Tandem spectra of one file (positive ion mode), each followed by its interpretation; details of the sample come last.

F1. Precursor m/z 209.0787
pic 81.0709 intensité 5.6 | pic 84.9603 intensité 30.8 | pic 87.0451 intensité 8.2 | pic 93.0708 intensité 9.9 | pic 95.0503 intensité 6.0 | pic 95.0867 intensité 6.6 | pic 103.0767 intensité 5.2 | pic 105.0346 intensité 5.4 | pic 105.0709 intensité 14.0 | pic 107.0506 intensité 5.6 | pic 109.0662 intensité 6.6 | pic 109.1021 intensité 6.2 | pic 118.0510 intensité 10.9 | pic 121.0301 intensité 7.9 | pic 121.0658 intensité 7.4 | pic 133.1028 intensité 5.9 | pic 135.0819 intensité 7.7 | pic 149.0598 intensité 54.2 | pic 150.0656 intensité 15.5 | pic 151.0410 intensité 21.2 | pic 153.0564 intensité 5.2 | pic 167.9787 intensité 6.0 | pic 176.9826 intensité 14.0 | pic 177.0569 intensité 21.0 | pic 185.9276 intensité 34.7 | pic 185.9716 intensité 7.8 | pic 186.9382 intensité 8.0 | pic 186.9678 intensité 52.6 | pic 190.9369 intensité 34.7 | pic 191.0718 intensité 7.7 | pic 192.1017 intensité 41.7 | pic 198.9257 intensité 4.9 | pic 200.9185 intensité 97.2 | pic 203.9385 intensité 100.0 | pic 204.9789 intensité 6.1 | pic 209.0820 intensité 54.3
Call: By mass alone: 109.1021 C8H13+, 109.0662 C7H9O+, 103.0767 C5H11O2+, 95.0867 C7H11+, 95.0503 C6H7O+, 93.0708 C7H9+, 87.0451 C4H7O2+, 81.0709 C6H9+. Elutes at 1.1 min.

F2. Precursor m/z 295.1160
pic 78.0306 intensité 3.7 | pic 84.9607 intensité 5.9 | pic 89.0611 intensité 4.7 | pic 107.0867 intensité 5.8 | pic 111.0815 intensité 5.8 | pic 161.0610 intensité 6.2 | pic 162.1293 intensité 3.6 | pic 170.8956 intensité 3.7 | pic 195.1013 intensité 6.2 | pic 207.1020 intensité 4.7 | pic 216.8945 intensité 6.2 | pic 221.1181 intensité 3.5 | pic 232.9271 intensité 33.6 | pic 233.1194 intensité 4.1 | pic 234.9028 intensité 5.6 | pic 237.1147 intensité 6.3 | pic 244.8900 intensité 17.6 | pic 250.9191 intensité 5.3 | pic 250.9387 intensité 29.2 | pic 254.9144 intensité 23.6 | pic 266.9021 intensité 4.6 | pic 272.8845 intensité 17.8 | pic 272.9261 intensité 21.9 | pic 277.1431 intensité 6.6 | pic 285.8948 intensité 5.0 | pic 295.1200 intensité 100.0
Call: By mass alone: 111.0815 C7H11O+, 107.0867 C8H11+, 89.0611 C4H9O2+. Elutes at 1.9 min.

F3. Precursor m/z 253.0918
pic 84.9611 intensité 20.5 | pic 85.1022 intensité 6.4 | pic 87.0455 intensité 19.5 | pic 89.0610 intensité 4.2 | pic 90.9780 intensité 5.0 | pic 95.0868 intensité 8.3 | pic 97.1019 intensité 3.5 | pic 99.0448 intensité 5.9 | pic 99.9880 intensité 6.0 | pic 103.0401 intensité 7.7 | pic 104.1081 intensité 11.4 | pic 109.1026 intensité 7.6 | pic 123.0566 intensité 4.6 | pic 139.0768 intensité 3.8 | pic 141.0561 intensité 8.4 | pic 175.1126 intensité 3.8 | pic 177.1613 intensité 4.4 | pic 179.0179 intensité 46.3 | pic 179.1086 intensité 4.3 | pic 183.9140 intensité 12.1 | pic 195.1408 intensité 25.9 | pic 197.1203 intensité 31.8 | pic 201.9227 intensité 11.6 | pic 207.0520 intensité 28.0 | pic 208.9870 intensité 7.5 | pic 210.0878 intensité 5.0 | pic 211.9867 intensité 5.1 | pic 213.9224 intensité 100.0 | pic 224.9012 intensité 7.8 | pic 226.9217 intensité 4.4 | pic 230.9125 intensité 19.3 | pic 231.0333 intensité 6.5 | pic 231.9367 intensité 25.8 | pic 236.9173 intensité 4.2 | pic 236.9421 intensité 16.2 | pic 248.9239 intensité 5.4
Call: By mass alone: 109.1026 C8H13+, 99.0448 C5H7O2+, 95.0868 C7H11+, 85.1022 C6H13+. Elutes at 0.7 min.

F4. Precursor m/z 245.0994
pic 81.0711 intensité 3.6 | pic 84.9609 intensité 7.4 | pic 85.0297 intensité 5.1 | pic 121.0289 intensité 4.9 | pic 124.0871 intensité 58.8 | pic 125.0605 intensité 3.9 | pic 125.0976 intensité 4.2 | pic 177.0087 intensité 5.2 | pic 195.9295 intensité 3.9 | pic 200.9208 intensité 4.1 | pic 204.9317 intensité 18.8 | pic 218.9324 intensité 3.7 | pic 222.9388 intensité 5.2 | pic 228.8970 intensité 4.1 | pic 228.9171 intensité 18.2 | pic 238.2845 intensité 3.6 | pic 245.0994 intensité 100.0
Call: By mass alone: 81.0711 C6H9+. Elutes at 1.2 min.

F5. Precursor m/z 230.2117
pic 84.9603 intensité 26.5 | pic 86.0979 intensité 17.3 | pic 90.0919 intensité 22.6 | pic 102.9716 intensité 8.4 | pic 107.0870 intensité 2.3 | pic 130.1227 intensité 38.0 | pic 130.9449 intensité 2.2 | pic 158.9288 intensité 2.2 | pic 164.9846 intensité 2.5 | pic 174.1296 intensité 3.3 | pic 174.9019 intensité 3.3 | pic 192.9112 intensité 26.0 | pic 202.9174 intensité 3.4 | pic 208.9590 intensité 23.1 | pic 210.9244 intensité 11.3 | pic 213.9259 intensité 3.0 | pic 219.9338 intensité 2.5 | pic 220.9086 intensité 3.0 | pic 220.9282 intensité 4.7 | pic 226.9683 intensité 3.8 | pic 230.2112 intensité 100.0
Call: Likely formula C13H27NO2 ([M+H]+, ion C13H28NO2+). Elutes at 0.9 min.

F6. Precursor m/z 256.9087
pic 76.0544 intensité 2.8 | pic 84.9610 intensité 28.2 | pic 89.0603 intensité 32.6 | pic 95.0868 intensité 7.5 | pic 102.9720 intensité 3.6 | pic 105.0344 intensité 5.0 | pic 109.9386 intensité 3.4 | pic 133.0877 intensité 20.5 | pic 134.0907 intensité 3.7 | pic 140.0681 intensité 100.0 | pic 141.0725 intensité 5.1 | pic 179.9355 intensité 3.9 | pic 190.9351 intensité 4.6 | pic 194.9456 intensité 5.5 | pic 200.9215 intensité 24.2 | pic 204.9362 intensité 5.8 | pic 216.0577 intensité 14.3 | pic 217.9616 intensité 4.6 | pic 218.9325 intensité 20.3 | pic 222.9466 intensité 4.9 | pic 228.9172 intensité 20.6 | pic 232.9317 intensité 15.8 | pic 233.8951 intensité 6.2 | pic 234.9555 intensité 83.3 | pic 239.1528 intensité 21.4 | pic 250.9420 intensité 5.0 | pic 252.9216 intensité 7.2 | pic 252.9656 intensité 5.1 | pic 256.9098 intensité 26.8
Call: Likely inorganic or metal-containing ion. Estimated probability 0.80. Elutes at 0.9 min.

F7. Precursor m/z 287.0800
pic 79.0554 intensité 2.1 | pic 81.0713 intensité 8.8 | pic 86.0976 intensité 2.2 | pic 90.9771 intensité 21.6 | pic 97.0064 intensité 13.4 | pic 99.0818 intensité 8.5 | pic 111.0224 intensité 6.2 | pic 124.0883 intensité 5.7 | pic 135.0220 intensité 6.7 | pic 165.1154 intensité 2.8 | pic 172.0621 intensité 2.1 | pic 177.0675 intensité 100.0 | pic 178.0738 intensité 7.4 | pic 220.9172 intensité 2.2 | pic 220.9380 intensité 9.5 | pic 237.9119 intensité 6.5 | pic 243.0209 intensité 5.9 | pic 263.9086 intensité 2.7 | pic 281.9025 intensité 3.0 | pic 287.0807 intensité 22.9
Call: Candidate ion formulas, none certain: C12H16ClN2O4+, score 0.08. By mass alone: 99.0818 C6H11O+. Elutes at 1.8 min.

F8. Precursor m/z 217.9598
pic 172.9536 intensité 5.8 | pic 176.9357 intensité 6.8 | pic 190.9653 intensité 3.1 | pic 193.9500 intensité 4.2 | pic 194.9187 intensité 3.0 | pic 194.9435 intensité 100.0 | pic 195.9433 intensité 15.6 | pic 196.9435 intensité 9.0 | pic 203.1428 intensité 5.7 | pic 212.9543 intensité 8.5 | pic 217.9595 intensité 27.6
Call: Likely inorganic or metal-containing ion. Estimated probability 0.80. Elutes at 1.7 min.

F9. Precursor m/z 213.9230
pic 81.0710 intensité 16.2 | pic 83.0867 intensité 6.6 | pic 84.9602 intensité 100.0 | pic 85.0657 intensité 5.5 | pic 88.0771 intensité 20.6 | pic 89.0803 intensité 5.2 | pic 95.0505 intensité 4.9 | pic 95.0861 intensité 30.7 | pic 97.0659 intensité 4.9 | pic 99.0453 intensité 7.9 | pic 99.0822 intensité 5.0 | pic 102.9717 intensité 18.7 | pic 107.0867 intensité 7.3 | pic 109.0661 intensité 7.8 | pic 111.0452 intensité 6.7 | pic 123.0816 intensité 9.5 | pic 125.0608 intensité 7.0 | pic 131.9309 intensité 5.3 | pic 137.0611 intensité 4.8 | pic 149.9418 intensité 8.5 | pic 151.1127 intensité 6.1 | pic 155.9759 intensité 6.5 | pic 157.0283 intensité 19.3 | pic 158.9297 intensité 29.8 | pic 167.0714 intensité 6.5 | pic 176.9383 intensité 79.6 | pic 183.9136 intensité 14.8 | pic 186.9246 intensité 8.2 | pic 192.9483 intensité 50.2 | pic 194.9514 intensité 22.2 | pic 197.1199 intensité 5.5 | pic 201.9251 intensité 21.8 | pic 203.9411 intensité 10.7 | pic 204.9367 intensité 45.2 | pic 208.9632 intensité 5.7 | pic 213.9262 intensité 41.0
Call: Likely inorganic or metal-containing ion. This scan alone may not settle the call. Estimated probability 0.78. Elutes at 0.8 min.

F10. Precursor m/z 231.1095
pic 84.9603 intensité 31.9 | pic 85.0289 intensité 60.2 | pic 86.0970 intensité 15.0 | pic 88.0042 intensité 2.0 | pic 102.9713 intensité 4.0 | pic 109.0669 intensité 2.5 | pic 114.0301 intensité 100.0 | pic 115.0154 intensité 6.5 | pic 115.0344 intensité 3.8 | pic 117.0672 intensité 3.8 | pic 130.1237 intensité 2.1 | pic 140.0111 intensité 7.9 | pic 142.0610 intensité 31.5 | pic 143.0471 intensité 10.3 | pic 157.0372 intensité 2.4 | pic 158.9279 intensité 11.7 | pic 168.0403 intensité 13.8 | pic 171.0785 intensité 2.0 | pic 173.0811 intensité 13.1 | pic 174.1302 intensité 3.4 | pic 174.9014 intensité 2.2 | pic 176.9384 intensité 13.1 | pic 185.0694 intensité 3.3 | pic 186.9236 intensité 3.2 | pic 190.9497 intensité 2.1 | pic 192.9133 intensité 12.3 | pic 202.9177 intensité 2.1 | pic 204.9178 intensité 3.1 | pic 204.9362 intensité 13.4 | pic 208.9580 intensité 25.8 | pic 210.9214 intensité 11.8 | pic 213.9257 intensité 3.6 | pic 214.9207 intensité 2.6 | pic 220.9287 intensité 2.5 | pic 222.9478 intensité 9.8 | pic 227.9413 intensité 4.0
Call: Best ion formula, uncertain: C11H16N2NaO2+. Another ion of the same compound would help confirm this. Elutes at 0.7 min.

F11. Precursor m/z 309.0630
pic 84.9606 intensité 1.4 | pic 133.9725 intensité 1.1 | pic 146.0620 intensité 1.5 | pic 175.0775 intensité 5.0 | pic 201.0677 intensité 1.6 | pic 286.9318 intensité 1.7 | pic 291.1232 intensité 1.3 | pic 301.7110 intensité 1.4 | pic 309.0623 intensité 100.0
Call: The ion is C9H20NaO6P2+. Another ion of the same compound would help confirm this. Elutes at 1.9 min.

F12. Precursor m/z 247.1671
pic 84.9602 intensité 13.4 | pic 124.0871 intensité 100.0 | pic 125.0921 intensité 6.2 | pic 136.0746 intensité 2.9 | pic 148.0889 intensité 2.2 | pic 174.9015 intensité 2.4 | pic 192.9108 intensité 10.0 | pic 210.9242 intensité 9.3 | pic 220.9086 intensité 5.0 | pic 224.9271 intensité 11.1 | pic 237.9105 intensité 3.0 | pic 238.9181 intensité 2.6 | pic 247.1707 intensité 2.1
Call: Best ion formula, uncertain: C12H19N6+. Estimated probability 0.68. Elutes at 1.4 min.
Peak assignments: 124.0871 C6H10N3+

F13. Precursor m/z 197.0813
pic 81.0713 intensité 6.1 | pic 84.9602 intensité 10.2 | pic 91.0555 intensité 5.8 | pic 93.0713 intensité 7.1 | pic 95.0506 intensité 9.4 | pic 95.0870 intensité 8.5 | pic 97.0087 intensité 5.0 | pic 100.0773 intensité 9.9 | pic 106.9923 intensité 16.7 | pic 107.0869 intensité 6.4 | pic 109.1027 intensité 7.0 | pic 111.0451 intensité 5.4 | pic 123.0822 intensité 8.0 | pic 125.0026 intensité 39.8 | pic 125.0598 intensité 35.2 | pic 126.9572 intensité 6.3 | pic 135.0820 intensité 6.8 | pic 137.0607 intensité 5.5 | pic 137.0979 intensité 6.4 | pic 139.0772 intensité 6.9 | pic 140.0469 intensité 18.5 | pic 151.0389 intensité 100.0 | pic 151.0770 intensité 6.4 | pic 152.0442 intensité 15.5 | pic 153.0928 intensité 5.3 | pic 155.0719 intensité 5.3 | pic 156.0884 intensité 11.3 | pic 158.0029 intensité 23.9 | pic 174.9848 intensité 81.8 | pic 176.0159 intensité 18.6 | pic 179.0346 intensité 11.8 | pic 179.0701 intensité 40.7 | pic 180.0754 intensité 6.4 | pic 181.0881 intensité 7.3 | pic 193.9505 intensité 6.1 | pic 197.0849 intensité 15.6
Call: Likely formula C10H12O4 ([M+H]+, ion C10H13O4+). Some main peaks are unassigned, so the spectrum may be mixed. Elutes at 1.8 min.

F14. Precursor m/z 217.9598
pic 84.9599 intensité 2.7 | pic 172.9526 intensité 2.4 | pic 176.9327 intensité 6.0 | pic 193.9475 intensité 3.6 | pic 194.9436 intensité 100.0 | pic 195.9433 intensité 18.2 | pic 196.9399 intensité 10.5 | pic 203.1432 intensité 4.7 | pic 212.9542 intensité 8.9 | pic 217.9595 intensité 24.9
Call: Likely inorganic or metal-containing ion. Estimated probability 0.80. Elutes at 1.2 min.

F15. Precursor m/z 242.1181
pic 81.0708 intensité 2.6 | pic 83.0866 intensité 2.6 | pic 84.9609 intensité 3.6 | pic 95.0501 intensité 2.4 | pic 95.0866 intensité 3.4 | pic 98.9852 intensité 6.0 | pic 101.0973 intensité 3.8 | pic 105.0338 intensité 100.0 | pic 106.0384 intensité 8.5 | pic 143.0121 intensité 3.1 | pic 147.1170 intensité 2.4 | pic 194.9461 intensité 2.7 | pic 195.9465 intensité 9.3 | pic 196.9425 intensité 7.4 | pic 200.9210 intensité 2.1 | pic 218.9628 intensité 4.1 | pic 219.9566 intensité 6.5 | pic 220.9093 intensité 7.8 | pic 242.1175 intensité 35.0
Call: Best ion formula, uncertain: C15H16NO2+. This scan alone may not settle the call. Estimated probability 0.83. Elutes at 1.5 min.
Peak assignments: 242.1175 C15H16NO2+ precursor | 105.0338 C7H5O+

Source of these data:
Study organism: Homo sapiens
Instrument: Q Exactive
Preparation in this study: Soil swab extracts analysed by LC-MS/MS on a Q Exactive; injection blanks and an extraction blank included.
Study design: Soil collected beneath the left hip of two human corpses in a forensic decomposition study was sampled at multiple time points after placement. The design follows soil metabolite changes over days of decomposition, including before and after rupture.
This injection: time: 4 days since placement; treatment: corpse decomposition; health: pre rupture; material: soil beneath corpse left hip; setting: pine forest
Title: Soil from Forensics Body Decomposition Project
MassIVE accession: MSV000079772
